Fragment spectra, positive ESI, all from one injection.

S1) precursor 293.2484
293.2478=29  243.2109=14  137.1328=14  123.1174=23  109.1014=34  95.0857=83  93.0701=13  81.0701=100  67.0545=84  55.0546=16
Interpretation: Likely the lipid FA 18:3 methyl ester (C19H32O2, [M+H]+). Confidence 0.72. Retention 8.3 min.
Peak formulas, by exact mass: 293.2478: C19H33O2+ (precursor); 243.2109: C18H27+ (loss of CH6O2); 137.1328: C10H17+; 123.1174: C9H15+; 109.1014: C8H13+; 95.0857: C7H11+; 93.0701: C7H9+; 81.0701: C6H9+; 67.0545: C5H7+; 55.0546: C4H7+

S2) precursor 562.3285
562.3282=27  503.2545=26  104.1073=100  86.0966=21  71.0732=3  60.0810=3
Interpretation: Tentatively the lipid LPC 18:0 (C26H54NO7P, [M+K]+). Confidence 0.56. Retention 8.4 min.
Peak formulas, by exact mass: 562.3282: C26H54KNO7P+ (precursor); 503.2545: C23H45KO7P+ (loss of C3H9N); 104.1073: C5H14NO+; 86.0966: C5H12N+

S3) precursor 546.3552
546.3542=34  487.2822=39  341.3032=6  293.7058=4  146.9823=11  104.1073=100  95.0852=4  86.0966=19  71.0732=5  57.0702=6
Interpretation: Likely formula C26H54NO7P ([M+Na]+, ion C26H54NNaO7P+). Confidence 0.98. Retention 8.4 min.
Peak formulas, by exact mass: 546.3542: C26H54NNaO7P+ (precursor); 487.2822: C23H45NaO7P+ (loss of C3H9N); 146.9823: C2H5NaO4P+; 104.1073: C5H14NO+; 95.0852: C7H11+; 86.0966: C5H12N+; 57.0702: C4H9+

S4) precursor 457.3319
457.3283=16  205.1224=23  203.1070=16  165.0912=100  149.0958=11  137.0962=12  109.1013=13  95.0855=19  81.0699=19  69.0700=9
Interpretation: [M+H]+ of C29H44O4; a weak lead is CC(=CCCC(C)=CCCC1(C)CCc2c(C)c(O)c(C)c(C)c2O1)CCC=C(CO)CO or something close to it. Class: Prenol lipids. Confidence 0.51. Retention 8.5 min.
Possible structures for C29H44O4 [M+H]+ (probability): CC(=CCCC(C)=CCCC1(C)CCc2c(C)c(O)c(C)c(C)c2O1)CCC=C(CO)CO (0.15); CC(=CCCC1(C)CCc2c(C)c(O)c(C)c(C)c2O1)CCC=C(C)CCCC(C)C(=O)O (in silico) (0.05); none of these (0.80)
Peak formulas, by exact mass: 457.3283: C29H45O4+ (precursor); 205.1224: C13H17O2+; 203.1070: C13H15O2+; 165.0912: C10H13O2+; 149.0958: C10H13O+; 137.0962: C9H13O+; 109.1013: C8H13+; 95.0855: C7H11+; 81.0699: C6H9+; 69.0700: C5H9+

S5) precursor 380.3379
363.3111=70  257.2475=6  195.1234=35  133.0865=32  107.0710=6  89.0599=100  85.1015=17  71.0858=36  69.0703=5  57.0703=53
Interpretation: [M+NH4]+ of C20H42O5; probably 3,6,9,12-Tetraoxatetracosan-1-ol, CCCCCCCCCCCCOCCOCCOCCOCCO or a near isomer. Class: Organooxygen compounds. Confidence 0.77. Retention 8.4 min.
Possible structures for C20H42O5 [M+NH4]+ (probability): 3,6,9,12-Tetraoxatetracosan-1-ol, CCCCCCCCCCCCOCCOCCOCCOCCO (0.77); 2-[2-[2-[2-(9-methylundecoxy)ethoxy]ethoxy]ethoxy]ethanol, CCC(C)CCCCCCCCOCCOCCOCCOCCO (0.03); 2-[2-[2-[2-(10-methylundecoxy)ethoxy]ethoxy]ethoxy]ethanol, CC(C)CCCCCCCCCOCCOCCOCCOCCO (0.03); none of these (0.17)
Peak formulas, by exact mass: 363.3111: C20H43O5+ (loss of NH3); 195.1234: C8H19O5+; 107.0710: C4H11O3+; 85.1015: C6H13+; 71.0858: C5H11+; 69.0703: C5H9+; 57.0703: C4H9+

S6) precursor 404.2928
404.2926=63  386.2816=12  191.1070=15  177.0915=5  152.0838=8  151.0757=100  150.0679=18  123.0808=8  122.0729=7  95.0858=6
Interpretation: Mass differences fit H2O to 386.2816. Formula candidates: C23H38N3O3+ (100% of fragment height). If right, neutral C23H37N3O3, [M+H]+. Under C23H38N3O3+: assigned ions: 386.2816 C23H36N3O2+, 191.1070 C12H15O2+, 177.0915 C11H13O2+, 151.0757 C9H11O2+, 123.0808 C8H11O+, 95.0858 C7H11+. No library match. Retention 8.3 min.

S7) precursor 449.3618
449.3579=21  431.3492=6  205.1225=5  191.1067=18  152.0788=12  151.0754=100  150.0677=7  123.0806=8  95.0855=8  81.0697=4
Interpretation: Best ion formula, uncertain: C28H49O4+. This scan alone may not settle the call. Confidence 0.54. Retention 8.5 min.
Peak formulas, by exact mass: 205.1225: C13H17O2+; 191.1067: C12H15O2+; 151.0754: C9H11O2+; 123.0806: C8H11O+; 95.0855: C7H11+

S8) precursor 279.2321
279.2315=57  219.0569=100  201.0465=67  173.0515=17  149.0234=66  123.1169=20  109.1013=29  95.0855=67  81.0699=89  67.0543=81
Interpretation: Ion formula C18H31O2+; adduct and structure open. Confidence 0.99. Retention 8.5 min.
Peak formulas, by exact mass: 279.2315: C18H31O2+ (precursor); 123.1169: C9H15+; 109.1013: C8H13+; 95.0855: C7H11+; 81.0699: C6H9+; 67.0543: C5H7+

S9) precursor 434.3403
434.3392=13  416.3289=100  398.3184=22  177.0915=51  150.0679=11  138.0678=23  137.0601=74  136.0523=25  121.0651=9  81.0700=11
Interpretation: Mass differences fit H2O to 416.3289, 2 H2O to 398.3184. Formula candidates: C25H44N3O3+ (100% of fragment height). If right, neutral C25H43N3O3, [M+H]+. Under C25H44N3O3+: main product ions: 416.3289 C25H42N3O2+, 398.3184 C25H40N3O+, 177.0915 C11H13O2+, 137.0601 C8H9O2+, 121.0651 C8H9O+, 81.0700 C6H9+. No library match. Retention 8.2 min.

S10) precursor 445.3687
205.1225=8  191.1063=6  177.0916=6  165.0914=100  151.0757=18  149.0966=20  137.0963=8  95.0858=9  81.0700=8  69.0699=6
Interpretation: Likely formula C29H48O3 ([M+H]+, ion C29H49O3+). Confidence 0.78. Retention 8.4 min.
Possible structures for C29H48O3 [M+H]+ (probability): Cc1c(C)c2c(c(C)c1O)CC(=O)C(C)(CCCC(C)CCCC(C)CCCC(C)C)O2 (0.06); Cc1c(C)c2c(c(C)c1O)CCC(C)(CCCC(C)CCCC(C)CCCC(C)C=O)O2 (in silico) (0.03); Cc1c(C)c2c(c(C)c1O)CCC(C)(C(=O)CCC(C)CCCC(C)CCCC(C)C)O2 (in silico) (0.03); none of these (0.88)
Peak formulas, by exact mass: 205.1225: C13H17O2+; 191.1063: C12H15O2+; 177.0916: C11H13O2+; 165.0914: C10H13O2+; 151.0757: C9H11O2+; 149.0966: C10H13O+; 137.0963: C9H13O+; 95.0858: C7H11+; 81.0700: C6H9+; 69.0699: C5H9+

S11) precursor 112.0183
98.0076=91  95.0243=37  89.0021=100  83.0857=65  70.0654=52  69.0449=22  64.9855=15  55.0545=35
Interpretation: Formula: undetermined. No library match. Retention 8.3 min.

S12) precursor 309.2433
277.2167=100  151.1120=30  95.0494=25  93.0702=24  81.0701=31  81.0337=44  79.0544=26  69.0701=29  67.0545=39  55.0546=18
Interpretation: Likely the lipid FA 18:3;O methyl ester (C19H32O3, [M+H]+). Confidence 0.74. Retention 8.4 min.
Peak formulas, by exact mass: 277.2167: C18H29O2+ (loss of CH4O); 151.1120: C10H15O+; 95.0494: C6H7O+; 93.0702: C7H9+; 81.0701: C6H9+; 81.0337: C5H5O+; 79.0544: C6H7+; 69.0701: C5H9+; 67.0545: C5H7+; 55.0546: C4H7+

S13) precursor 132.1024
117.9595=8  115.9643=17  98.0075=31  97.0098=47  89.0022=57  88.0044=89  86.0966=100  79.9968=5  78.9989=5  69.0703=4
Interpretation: [M+H]+ of C6H13NO2; a weak lead is Leucine, CC(C)CC(N)C(=O)O or something close to it. Much of the strong signal is not assigned to this ion. Retention 8.3 min.

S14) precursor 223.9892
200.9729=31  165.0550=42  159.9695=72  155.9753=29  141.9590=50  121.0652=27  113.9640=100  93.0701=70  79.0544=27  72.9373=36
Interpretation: Likely inorganic or metal-containing ion. Confidence 0.80. Retention 8.3 min.

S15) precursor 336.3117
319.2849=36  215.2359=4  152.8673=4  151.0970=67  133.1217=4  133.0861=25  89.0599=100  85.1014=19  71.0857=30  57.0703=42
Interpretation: [M+NH4]+ of C18H38O4; probably Triethylene Glycol Monododecyl Ether, CCCCCCCCCCCCOCCOCCOCCO or a near isomer. Class: Organooxygen compounds. Confidence 0.78. Retention 8.4 min.
Possible structures for C18H38O4 [M+NH4]+ (probability): Triethylene Glycol Monododecyl Ether, CCCCCCCCCCCCOCCOCCOCCO (0.78); 2-[2-[2-(10-methylundecoxy)ethoxy]ethoxy]ethanol, CC(C)CCCCCCCCCOCCOCCOCCO (0.03); none of these (0.19)
Peak formulas, by exact mass: 319.2849: C18H39O4+ (loss of NH3); 215.2359: C14H31O+; 151.0970: C6H15O4+; 133.1217: C7H17O2+; 85.1014: C6H13+; 71.0857: C5H11+; 57.0703: C4H9+

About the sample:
Sample origin: Mus musculus
MS platform: Q Exactive
Title: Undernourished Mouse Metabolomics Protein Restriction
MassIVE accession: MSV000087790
